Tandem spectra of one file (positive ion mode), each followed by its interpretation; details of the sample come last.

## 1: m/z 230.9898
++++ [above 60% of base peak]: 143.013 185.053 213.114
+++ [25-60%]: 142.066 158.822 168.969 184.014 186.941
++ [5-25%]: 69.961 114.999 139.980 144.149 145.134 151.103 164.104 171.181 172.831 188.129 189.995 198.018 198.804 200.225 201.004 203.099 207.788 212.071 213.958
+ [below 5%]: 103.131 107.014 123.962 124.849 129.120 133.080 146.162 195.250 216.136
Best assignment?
No annotation. It comes off at 16.0 min. CE 35.

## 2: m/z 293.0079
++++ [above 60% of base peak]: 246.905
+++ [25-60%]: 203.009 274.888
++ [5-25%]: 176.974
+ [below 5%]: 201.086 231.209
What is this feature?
Reads as inorganic or metal-containing ion. (p = 0.80). It comes off at 16.7 min. CE 35.

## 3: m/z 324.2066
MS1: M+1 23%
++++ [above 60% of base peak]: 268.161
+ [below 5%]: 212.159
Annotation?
Ion formula probably C20H26N3O+. This scan alone may not settle the call. Much of the strong signal is not assigned to this ion. It comes off at 16.2 min. CE 35.

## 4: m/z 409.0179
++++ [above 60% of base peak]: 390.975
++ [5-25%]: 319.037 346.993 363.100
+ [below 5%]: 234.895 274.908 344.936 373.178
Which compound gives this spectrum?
Reads as inorganic or metal-containing ion. (p = 0.80). It comes off at 15.4 min. CE 35.

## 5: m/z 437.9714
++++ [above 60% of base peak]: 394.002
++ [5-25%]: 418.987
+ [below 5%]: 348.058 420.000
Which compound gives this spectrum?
Reads as inorganic or metal-containing ion. This scan alone may not settle the call. (p = 0.78). It comes off at 15.1 min. CE 35.

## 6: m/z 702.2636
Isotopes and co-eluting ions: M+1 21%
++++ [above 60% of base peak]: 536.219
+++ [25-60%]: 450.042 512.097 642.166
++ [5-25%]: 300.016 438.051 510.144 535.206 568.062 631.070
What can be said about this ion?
Unknown. It comes off at 15.5 min. CE 35.

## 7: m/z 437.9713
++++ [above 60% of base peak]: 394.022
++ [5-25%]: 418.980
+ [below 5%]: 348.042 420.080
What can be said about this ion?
Reads as inorganic or metal-containing ion. This scan alone may not settle the call. (p = 0.78). It comes off at 15.0 min. CE 35.

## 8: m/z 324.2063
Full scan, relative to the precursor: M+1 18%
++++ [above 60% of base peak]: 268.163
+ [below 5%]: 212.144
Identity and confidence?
Ion formula probably C20H26N3O+. This scan alone may not settle the call. Much of the strong signal is not assigned to this ion. It comes off at 16.7 min. CE 35.

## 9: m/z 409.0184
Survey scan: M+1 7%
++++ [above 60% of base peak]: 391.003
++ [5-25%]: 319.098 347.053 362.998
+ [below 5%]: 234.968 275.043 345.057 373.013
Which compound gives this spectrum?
Reads as inorganic or metal-containing ion. This scan alone may not settle the call. (p = 0.78). It comes off at 15.5 min. CE 35.

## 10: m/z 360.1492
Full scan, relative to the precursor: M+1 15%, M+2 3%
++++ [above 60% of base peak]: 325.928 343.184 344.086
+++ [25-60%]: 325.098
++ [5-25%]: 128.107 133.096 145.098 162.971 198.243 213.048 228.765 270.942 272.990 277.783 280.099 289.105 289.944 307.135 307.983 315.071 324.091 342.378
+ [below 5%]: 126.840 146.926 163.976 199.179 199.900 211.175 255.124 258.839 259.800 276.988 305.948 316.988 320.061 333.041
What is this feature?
By mass alone: 145.098 C6H13N2O2+, 128.107 C7H14NO+. It comes off at 15.8 min. CE 35.

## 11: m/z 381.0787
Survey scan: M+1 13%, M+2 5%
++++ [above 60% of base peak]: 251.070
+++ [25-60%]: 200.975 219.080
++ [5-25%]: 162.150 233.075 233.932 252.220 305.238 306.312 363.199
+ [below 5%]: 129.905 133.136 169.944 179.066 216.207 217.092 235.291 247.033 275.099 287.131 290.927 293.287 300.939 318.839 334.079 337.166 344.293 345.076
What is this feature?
Candidate ion formulas, none certain: C13H21N2O7S2+ (score 0.13, explains 54%). It comes off at 15.1 min. CE 35.

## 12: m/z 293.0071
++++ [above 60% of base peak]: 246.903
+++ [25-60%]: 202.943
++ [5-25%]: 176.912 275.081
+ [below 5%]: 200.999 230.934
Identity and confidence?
Reads as inorganic or metal-containing ion. (p = 0.80). It comes off at 16.2 min. CE 35.

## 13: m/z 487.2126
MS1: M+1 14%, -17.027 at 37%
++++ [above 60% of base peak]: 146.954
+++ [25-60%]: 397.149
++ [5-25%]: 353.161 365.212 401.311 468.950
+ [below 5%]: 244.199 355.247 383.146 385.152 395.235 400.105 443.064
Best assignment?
Candidate ion formulas, none certain: C21H36NaO11+ (score 0.13, explains 56%). It comes off at 19.9 min. CE 35.

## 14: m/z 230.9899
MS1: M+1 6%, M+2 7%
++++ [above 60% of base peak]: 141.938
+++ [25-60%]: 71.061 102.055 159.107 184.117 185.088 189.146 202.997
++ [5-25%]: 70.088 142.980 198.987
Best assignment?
Unknown. It comes off at 15.1 min. CE 35.

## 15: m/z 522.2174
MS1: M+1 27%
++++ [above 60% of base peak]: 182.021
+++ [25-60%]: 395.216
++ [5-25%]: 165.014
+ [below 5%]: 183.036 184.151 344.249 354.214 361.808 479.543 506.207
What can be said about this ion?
Candidate ion formulas, none certain: C30H31F3N3S+ (score 0.53, explains 83%). The first would be C30H30F3N3S as [M+H]+. Assuming C30H31F3N3S+: assigned ions: 395.216 C29H28F+, 182.021 C9H3F3N+. It comes off at 17.3 min. CE 35.

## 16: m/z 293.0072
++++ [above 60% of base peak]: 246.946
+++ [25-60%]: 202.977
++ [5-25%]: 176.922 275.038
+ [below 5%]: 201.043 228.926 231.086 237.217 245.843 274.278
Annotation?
Reads as inorganic or metal-containing ion. (p = 0.65). It comes off at 16.1 min. CE 35.

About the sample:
Listed for the study as a whole: Petroselinum crispum, blank sample
Acquired on: LTQ-FT (Thermo Fisher Scientific)
Sample metadata: treatment: cultivation shelf grown; cultivar: Paramount; tissue: root; organism: Petroselinum crispum
Dataset: LC-MS analysis of parsley
